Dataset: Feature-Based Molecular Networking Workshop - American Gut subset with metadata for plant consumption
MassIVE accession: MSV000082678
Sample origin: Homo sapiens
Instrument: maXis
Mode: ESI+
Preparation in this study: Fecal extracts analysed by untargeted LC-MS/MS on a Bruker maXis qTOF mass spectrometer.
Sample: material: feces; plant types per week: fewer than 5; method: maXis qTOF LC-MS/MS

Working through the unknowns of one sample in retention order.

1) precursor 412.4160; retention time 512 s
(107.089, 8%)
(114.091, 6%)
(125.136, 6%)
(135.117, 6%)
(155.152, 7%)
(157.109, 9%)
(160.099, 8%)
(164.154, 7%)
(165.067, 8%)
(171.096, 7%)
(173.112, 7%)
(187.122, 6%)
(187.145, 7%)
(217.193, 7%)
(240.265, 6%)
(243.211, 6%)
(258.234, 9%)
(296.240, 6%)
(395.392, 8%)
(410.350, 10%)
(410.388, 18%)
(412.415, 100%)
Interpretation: Best ion formula, uncertain: C26H54NO2+.

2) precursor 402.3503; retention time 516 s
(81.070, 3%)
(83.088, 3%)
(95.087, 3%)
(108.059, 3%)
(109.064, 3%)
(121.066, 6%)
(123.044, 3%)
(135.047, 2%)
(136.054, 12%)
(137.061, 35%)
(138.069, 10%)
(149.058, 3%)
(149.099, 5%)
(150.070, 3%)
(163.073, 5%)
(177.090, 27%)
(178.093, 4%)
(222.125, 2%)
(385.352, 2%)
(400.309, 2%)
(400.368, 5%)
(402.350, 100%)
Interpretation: By mass alone: 121.066 C8H9O+, 81.070 C6H9+.

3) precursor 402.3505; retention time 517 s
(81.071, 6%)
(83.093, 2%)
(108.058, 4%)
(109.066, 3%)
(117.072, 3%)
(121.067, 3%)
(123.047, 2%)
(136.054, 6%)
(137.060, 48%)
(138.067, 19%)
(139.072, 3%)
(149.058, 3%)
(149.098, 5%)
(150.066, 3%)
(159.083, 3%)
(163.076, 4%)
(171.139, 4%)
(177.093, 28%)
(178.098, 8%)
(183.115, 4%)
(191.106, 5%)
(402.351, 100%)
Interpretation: By mass alone: 138.067 C6H8N3O+, 109.066 C7H9O+.

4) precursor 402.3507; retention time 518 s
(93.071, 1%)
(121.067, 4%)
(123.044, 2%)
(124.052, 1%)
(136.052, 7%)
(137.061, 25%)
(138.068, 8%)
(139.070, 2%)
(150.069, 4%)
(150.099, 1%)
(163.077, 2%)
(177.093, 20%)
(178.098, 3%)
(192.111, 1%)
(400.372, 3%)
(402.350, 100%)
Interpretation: Formula candidates: C23H49NO2P+ (score 0.09, explains 67%).

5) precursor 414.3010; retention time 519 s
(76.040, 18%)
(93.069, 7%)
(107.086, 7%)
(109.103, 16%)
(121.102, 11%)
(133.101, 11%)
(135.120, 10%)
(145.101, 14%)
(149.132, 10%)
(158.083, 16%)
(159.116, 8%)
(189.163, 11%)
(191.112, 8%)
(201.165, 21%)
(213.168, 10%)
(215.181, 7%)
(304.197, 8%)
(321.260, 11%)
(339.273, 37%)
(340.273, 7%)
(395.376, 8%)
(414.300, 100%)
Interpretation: Composition C26H40NO3+; not identified further. May be an in-source fragment.

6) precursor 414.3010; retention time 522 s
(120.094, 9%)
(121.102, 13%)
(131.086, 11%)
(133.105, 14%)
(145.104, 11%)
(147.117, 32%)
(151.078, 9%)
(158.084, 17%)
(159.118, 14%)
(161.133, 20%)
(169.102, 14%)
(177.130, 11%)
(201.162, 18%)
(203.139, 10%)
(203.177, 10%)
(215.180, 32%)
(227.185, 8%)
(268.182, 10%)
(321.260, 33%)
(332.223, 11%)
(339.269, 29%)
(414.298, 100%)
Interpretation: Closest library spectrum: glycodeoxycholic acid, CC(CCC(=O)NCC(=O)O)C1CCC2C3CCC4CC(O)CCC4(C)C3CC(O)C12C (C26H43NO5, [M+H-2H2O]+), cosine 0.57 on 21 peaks; too weak to name it. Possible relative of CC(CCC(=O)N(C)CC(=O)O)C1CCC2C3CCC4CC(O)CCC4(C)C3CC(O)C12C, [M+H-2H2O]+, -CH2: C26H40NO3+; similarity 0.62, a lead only. Precursor loses C2H5NO2 to 339.269. By mass alone: 169.102 C13H13+, 161.133 C12H17+, 159.118 C12H15+, 147.117 C11H15+, 131.086 C10H11+, 121.102 C9H13+.

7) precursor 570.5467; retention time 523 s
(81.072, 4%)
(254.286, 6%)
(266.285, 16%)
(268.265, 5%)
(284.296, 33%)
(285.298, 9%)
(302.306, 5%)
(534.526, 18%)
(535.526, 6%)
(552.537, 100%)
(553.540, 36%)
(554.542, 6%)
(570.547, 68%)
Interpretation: Tentatively the lipid Cer 35:0;O3 (C35H71NO4, [M+H]+). Estimated probability 0.52.
Fragment ions: 254.286 C17H36N+; 266.285 C18H36N+; 268.265 C17H34NO+; 284.296 C18H38NO+; 302.306 C18H40NO2+; 534.526 C35H68NO2+ (loss of 2 H2O); 552.537 C35H70NO3+ (loss of H2O); 570.547 C35H72NO4+ (precursor)

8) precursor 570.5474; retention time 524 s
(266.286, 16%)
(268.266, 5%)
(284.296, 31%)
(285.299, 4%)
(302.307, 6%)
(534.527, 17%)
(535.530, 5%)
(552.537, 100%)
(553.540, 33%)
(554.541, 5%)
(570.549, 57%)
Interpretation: Tentatively the lipid Cer 35:0;O3 (C35H71NO4, [M+H]+). Estimated probability 0.52.
Fragment ions: 266.286 C18H36N+; 268.266 C17H34NO+; 284.296 C18H38NO+; 302.307 C18H40NO2+; 534.527 C35H68NO2+ (loss of 2 H2O); 552.537 C35H70NO3+ (loss of H2O)
